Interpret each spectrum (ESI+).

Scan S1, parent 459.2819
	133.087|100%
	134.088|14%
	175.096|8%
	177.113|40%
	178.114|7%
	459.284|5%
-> Tentatively decaethylene glycol, OCCOCCOCCOCCOCCOCCOCCOCCOCCOCCO (C20H42O11, [M+H]+). tR 214 s.
Peaks: 175.096 C8H15O4+ | 459.284 precursor
Possible structures for C20H42O11 [M+H]+ (probability): decaethylene glycol, OCCOCCOCCOCCOCCOCCOCCOCCOCCOCCO (0.65) | not listed (0.35)

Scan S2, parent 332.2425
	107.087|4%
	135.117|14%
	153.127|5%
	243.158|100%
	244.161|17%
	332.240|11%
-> Tentative composition C17H34NO5+. This scan alone may not settle the call. tR 267 s.
Peaks: 107.087 C8H11+ | 135.117 C10H15+ | 153.127 C10H17O+ | 243.158 C13H23O4+ (loss of C4H11NO) | 332.240 precursor
Possible structures for C17H34NO5 [M]+ (probability): C[N+](C)(CCO)CCOC(=O)CCCCCCCCCC(=O)O (in silico) (0.10) | not listed (0.90)

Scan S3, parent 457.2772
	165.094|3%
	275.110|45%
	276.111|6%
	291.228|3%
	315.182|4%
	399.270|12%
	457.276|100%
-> Tentatively CCCCCCCCCCCC(=O)OCCOCCOCCOCCOCC(=O)O or a related isomer (C22H42O8, [M+Na]+). This scan alone may not settle the call. tR 497 s.
Peaks: 315.182 C16H27O6+ | 457.276 precursor
Possible structures for C22H42O8 [M+Na]+ (probability): CCCCCCCCCCCC(=O)OCCOCCOCCOCCOCC(=O)O (0.64) | not listed (0.36)

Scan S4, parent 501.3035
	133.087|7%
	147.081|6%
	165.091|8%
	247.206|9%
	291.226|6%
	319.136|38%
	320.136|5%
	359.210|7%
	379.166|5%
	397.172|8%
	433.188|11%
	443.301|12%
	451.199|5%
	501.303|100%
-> Tentatively CCCCCCCCCCCC(=O)OCCOCCOCCOCCOCCOCC(=O)O or a related isomer (C24H46O9, [M+Na]+). This scan alone may not settle the call. tR 497 s.
Peaks: 147.081 C10H11O+ | 165.091 C10H13O2+ | 291.226 C17H32NaO2+ | 359.210 C18H31O7+ | 501.303 precursor
Possible structures for C24H46O9 [M+Na]+ (probability): CCCCCCCCCCCC(=O)OCCOCCOCCOCCOCCOCC(=O)O (0.61) | not listed (0.39)

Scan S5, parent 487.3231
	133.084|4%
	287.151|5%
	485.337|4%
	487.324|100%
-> Ion formula C24H48NaO8+; adduct and structure open. This ion alone may not settle the call. tR 497 s.

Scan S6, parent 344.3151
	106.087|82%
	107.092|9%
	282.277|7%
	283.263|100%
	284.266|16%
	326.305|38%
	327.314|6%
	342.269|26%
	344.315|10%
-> Likely N,N-bis(2-hydroxyethyl)hexadecanamide, CCCCCCCCCCCCCCCC(=O)N(CCO)CCO or a close isomer (C20H41NO3, [M+H]+). Likely class: Fatty Acyls. tR 521 s.
Peaks: 106.087 C4H12NO2+ | 282.277 C18H36NO+ (loss of C2H6O2) | 283.263 C18H35O2+ (loss of C2H7NO) | 326.305 C20H40NO2+ (loss of H2O) | 344.315 precursor
Possible structures for C20H41NO3 [M+H]+ (probability): N,N-bis(2-hydroxyethyl)hexadecanamide, CCCCCCCCCCCCCCCC(=O)N(CCO)CCO (0.74) | not listed (0.26)

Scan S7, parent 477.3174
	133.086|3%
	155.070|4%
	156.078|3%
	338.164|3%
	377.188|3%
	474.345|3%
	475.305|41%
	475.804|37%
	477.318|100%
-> Tentative composition C26H46NaO6+. tR 529 s.

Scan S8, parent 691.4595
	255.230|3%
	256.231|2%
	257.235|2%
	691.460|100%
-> Ion formula C34H68NaO12+; adduct and structure open. This ion alone may not settle the call. tR 542 s.

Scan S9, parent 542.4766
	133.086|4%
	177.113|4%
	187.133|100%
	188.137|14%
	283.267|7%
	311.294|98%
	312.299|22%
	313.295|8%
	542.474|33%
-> Tentative composition C32H64NO5+. tR 571 s.
Peaks: 187.133 C10H19O3+ | 311.294 C20H39O2+ | 542.474 precursor

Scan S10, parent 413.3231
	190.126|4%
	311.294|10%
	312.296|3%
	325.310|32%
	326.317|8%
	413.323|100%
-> Tentatively 2-[2-[2-(2-tetradecoxyethoxy)ethoxy]ethoxy]ethanol, CCCCCCCCCCCCCCOCCOCCOCCOCCO or a related isomer (C22H46O5, [M+Na]+). This ion alone may not settle the call. tR 573 s.
Peaks: 311.294 C20H39O2+ | 325.310 C21H41O2+ (loss of CH5NaO3) | 413.323 precursor

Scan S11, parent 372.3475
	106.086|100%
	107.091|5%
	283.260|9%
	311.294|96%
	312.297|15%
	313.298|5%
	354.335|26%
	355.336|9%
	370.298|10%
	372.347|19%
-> Likely N,N-bis(2-hydroxyethyl)octadecanamide, CCCCCCCCCCCCCCCCCC(=O)N(CCO)CCO or a close isomer (C22H45NO3, [M+H]+). Likely class: Fatty Acyls. tR 579 s.
Peaks: 106.086 C4H12NO2+ | 283.260 C18H35O2+ (loss of C4H11NO) | 311.294 C20H39O2+ (loss of C2H7NO) | 354.335 C22H44NO2+ (loss of H2O) | 372.347 precursor
Possible structures for C22H45NO3 [M+H]+ (probability): N,N-bis(2-hydroxyethyl)octadecanamide, CCCCCCCCCCCCCCCCCC(=O)N(CCO)CCO (0.72) | not listed (0.28)

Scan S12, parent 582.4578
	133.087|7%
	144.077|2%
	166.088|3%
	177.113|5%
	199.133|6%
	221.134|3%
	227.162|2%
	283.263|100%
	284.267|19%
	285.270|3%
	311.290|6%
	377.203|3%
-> Likely CCCCCCCCCCCCCCCC(=O)OCCOCCOCCOCCOCCOCCOCCO or a close isomer (C30H60O9, [M+NH4]+). tR 601 s.
Peaks: 199.133 C11H19O3+ | 283.263 C18H35O2+
Possible structures for C30H60O9 [M+NH4]+ (probability): CCCCCCCCCCCCCCCC(=O)OCCOCCOCCOCCOCCOCCOCCO (0.73) | not listed (0.27)

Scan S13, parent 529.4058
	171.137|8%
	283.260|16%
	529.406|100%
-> Tentatively CCCCCCCCCCCCCCCCOCCOCCOCCOCCOCCOCCO or a related isomer (C28H58O7, [M+Na]+). This ion alone may not settle the call. tR 612 s.
Peaks: 171.137 C10H19O2+ | 283.260 C18H35O2+ | 529.406 precursor

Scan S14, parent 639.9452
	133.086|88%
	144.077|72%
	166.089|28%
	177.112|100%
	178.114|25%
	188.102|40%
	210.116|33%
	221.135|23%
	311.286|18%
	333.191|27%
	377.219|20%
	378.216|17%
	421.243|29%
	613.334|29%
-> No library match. No formula scored well. tR 649 s.

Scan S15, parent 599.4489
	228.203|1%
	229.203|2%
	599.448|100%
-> Ion formula C32H64NaO8+; adduct and structure open. This ion alone may not settle the call. tR 684 s.

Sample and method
Source given for the study: Homo sapiens
Mass spectrometer: maXis
Sample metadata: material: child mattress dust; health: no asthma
Data set: Mattress Dust
Repository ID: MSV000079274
